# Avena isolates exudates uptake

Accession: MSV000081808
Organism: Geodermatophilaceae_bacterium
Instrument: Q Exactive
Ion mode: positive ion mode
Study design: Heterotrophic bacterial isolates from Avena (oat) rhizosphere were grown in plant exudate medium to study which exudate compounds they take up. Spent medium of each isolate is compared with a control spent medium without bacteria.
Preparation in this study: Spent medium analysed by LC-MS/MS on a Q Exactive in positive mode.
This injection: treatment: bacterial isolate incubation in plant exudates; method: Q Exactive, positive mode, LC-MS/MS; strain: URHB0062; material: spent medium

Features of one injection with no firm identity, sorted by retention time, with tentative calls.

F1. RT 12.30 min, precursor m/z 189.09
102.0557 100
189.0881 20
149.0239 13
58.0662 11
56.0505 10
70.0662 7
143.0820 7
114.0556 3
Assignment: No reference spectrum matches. Formula: undetermined. Small ions: 70.0662 C4H8N+, 58.0662 C3H8N+, 56.0505 C3H6N+.

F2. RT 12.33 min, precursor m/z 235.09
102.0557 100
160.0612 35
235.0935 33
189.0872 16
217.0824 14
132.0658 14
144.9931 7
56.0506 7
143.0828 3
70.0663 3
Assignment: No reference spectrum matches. Formula: undetermined. Small ions: 56.0506 C3H6N+.

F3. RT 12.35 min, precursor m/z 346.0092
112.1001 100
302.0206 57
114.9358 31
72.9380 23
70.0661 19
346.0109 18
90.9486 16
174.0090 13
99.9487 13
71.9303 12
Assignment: Probably not a sample metabolite as such: iron adduct ion, FeC10H14N2O8+.

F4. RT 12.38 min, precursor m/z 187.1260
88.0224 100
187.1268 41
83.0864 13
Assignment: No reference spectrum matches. Formula: undetermined. Small ions: 83.0864 C6H11+.

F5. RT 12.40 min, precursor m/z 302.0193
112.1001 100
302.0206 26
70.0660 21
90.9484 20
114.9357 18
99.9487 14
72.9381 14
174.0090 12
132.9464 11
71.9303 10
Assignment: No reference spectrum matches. Formula: undetermined. Small ions: 70.0660 C4H8N+.

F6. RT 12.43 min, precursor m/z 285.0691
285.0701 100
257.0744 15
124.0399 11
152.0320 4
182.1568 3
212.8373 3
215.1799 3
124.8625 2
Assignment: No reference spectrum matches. Formula: undetermined.

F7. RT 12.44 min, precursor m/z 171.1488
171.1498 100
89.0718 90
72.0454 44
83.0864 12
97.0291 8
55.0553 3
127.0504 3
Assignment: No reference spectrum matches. Formula: undetermined. Small ions: 89.0718 C3H9N2O+, 83.0864 C6H11+, 72.0454 C3H6NO+.

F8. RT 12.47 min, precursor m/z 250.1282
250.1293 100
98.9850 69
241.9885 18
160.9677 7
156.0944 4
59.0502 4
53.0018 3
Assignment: Reads as inorganic or metal-containing ion.
